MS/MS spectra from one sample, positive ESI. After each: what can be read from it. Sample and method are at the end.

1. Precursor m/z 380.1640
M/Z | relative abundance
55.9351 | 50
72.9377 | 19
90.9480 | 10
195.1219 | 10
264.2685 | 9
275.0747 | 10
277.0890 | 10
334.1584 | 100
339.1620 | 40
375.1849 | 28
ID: Probably not a sample metabolite as such: iron adduct ion, FeC18H29N4Na+. Confidence 0.70. Retention time: 490 s.

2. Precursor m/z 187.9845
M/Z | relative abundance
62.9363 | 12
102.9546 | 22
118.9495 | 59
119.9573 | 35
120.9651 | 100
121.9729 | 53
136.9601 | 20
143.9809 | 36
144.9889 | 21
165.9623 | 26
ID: Likely inorganic or metal-containing ion. Confidence 0.80. Retention time: 491 s.

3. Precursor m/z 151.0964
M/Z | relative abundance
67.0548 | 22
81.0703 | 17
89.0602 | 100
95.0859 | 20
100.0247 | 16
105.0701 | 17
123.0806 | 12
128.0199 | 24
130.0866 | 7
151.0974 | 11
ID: Likely Triethylene glycol, OCCOCCOCCO (C6H14O4, [M+H]+). Class: Organooxygen compounds. Confidence 0.76. Retention time: 491 s.
Structure candidates for C6H14O4 [M+H]+, most likely first: Triethylene glycol, OCCOCCOCCO, p=0.76; not listed, p=0.24
Annotated peaks: m/z 151.0974 C6H15O4+ precursor; m/z 89.0602 C4H9O2+ (piece *CCOCCO); m/z 67.0548 C5H7+ loss of CH8O4

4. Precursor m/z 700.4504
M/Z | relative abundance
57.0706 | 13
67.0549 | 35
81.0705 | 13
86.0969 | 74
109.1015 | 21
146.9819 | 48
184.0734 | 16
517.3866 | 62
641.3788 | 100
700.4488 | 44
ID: Likely the lipid PC 27:1;O (C35H68NO9P, [M+Na]+). Confidence 0.74. Retention time: 492 s.
Annotated peaks: m/z 700.4488 C35H68NNaO9P+ precursor; m/z 641.3788 C32H59NaO9P+ loss of C3H9N; m/z 517.3866 C30H54NaO5+; m/z 146.9819 C2H5NaO4P+; m/z 109.1015 C8H13+; m/z 86.0969 C5H12N+; m/z 81.0705 C6H9+; m/z 67.0549 C5H7+; m/z 57.0706 C4H9+

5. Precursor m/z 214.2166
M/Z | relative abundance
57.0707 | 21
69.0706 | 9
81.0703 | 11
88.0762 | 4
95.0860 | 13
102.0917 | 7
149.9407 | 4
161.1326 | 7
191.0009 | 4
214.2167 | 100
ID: Ion C13H28NO+, likely [M+H]+ of C13H27NO; structure open. Confidence 0.87. Retention time: 492 s.
Structure candidates for C13H27NO [M+H]+, most likely first: N,N-dimethylundecanamide, CCCCCCCCCCC(=O)N(C)C, p=0.09; N-methyldodecanamide, CCCCCCCCCCCC(=O)NC, p=0.05; Tridecanamide, CCCCCCCCCCCCC(N)=O, p=0.04; N-ethylundecanamide, CCCCCCCCCCC(=O)NCC, p=0.03; not listed, p=0.79
Annotated peaks: m/z 214.2167 C13H28NO+ precursor; m/z 102.0917 C5H12NO+; m/z 95.0860 C7H11+; m/z 88.0762 C4H10NO+; m/z 81.0703 C6H9+; m/z 69.0706 C5H9+; m/z 57.0707 C4H9+

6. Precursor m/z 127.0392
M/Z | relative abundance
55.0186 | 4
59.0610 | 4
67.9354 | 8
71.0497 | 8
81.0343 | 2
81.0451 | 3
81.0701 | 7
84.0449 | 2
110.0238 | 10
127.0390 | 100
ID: Composition C6H7O3+; not identified further. Retention time: 494 s.

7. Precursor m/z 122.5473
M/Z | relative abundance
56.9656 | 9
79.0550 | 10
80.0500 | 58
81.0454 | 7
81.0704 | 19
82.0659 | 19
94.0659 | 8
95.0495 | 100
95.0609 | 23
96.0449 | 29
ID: No confident match or formula. Retention time: 494 s.

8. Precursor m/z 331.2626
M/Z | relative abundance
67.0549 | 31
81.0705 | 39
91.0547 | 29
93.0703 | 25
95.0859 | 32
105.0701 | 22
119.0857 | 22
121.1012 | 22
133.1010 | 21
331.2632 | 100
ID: Tentatively the lipid FA 22:4;O (C22H36O3, [M+H-H2O]+). Confidence 0.82. Retention time: 494 s.
Annotated peaks: m/z 331.2632 C22H35O2+ precursor; m/z 133.1010 C10H13+; m/z 121.1012 C9H13+; m/z 119.0857 C9H11+; m/z 105.0701 C8H9+; m/z 95.0859 C7H11+; m/z 93.0703 C7H9+; m/z 91.0547 C7H7+; m/z 81.0705 C6H9+; m/z 67.0549 C5H7+

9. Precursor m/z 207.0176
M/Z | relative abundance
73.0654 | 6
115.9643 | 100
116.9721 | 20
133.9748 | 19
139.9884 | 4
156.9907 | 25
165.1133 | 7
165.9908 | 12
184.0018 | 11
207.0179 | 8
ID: Likely inorganic or metal-containing ion. Confidence 0.80. Retention time: 498 s.

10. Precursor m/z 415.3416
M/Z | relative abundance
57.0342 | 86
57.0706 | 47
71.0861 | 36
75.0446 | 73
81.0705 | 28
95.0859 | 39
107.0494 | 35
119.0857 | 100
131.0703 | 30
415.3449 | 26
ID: Ion C24H47O5+, likely [M+H]+ of C24H46O5; structure open. Confidence 0.81. Retention time: 498 s.
Structure candidates for C24H48O6 [M+H-H2O]+, most likely first: 3-(2,3-Dihydroxypropoxy)-2-hydroxypropyl stearate, CCCCCCCCCCCCCCCCCC(=O)OCC(O)COCC(O)CO, p=0.11; [2-(2,3-dihydroxypropoxy)-3-hydroxypropyl] octadecanoate, CCCCCCCCCCCCCCCCCC(=O)OCC(CO)OCC(O)CO, p=0.03; not listed, p=0.86
Annotated peaks: m/z 415.3449 C24H47O5+ precursor; m/z 131.0703 C6H11O3+; m/z 119.0857 C9H11+; m/z 107.0494 C7H7O+; m/z 95.0859 C7H11+; m/z 81.0705 C6H9+; m/z 75.0446 C3H7O2+; m/z 71.0861 C5H11+; m/z 57.0706 C4H9+; m/z 57.0342 C3H5O+

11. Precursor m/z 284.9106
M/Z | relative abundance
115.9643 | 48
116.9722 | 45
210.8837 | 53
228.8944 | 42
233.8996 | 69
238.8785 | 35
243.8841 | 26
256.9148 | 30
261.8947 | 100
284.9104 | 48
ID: Likely inorganic or metal-containing ion. Confidence 0.80. Retention time: 499 s.

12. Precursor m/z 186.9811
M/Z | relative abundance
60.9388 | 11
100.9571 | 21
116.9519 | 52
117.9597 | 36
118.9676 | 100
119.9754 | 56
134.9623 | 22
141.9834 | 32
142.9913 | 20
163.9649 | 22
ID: Likely inorganic or metal-containing ion. Confidence 0.80. Retention time: 499 s.

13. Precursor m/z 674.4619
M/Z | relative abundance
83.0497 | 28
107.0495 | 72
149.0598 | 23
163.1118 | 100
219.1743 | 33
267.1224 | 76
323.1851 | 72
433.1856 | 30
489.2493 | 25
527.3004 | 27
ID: Likely CC(C)(C)c1cc(CCC(=O)OCC(CO)(CO)COC(=O)CCc2cc(C(C)(C)C)c(O)c(C(C)(C)C)c2)cc(C(C)(C)C)c1O (C39H60O8, [M+NH4]+). Confidence 0.76. Retention time: 500 s.
Structure candidates for C39H60O8 [M+NH4]+, most likely first: CC(C)(C)c1cc(CCC(=O)OCC(CO)(CO)COC(=O)CCc2cc(C(C)(C)C)c(O)c(C(C)(C)C)c2)cc(C(C)(C)C)c1O, p=0.76; not listed, p=0.24
Annotated peaks: m/z 489.2493 C27H37O8+; m/z 433.1856 C23H29O8+; m/z 323.1851 C18H27O5+; m/z 267.1224 C14H19O5+; m/z 219.1743 C15H23O+ (piece *Cc1cc(C(C)(C)C)c(O)c(C(C)(C)C)c1); m/z 163.1118 C11H15O+; m/z 149.0598 C9H9O2+; m/z 107.0495 C7H7O+ hydroxybenzyl; m/z 83.0497 C5H7O+

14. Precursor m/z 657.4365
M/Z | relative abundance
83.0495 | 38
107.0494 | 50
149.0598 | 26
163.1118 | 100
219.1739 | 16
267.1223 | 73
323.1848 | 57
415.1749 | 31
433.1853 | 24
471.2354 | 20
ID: Likely CC(C)(C)c1cc(CCC(=O)OCC(CO)(CO)COC(=O)CCc2cc(C(C)(C)C)c(O)c(C(C)(C)C)c2)cc(C(C)(C)C)c1O (C39H60O8, [M+H]+). Confidence 0.72. Retention time: 500 s.
Structure candidates for C39H60O8 [M+H]+, most likely first: CC(C)(C)c1cc(CCC(=O)OCC(CO)(CO)COC(=O)CCc2cc(C(C)(C)C)c(O)c(C(C)(C)C)c2)cc(C(C)(C)C)c1O, p=0.72; not listed, p=0.28
Annotated peaks: m/z 433.1853 C23H29O8+; m/z 415.1749 C23H27O7+; m/z 323.1848 C18H27O5+; m/z 267.1223 C14H19O5+; m/z 163.1118 C11H15O+; m/z 149.0598 C9H9O2+; m/z 107.0494 C7H7O+ hydroxybenzyl; m/z 83.0495 C5H7O+

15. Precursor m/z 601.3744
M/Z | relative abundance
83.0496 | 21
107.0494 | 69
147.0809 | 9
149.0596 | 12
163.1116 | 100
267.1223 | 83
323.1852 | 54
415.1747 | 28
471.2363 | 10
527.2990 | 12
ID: Best ion formula, uncertain: C35H53O8+. Confidence 0.63. Retention time: 501 s.
Structure candidates for C35H52O8 [M+H]+, most likely first: CC(C)(C)c1cc(CCC(=O)OCC(CO)(CO)COC(=O)CCc2cc(C(C)(C)C)c(O)c(C(C)(C)C)c2)ccc1O (in silico), p=0.16; not listed, p=0.84
Annotated peaks: m/z 415.1747 C23H27O7+; m/z 323.1852 C18H27O5+; m/z 267.1223 C14H19O5+; m/z 163.1116 C11H15O+; m/z 149.0596 C9H9O2+; m/z 147.0809 C10H11O+; m/z 107.0494 C7H7O+; m/z 83.0496 C5H7O+

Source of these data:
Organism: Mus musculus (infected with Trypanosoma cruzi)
Acquired on: Q Exactive
Preparation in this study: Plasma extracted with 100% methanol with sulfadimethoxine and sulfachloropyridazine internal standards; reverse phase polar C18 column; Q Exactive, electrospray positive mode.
Extract: methanol (100%)
Material: blood plasma
Treatment: benznidazole
Latitude and longitude as deposited: 35.19 N, 97.44 W
Health: acute Chagas disease
Method: polar C18, positive mode, Q Exactive
Project: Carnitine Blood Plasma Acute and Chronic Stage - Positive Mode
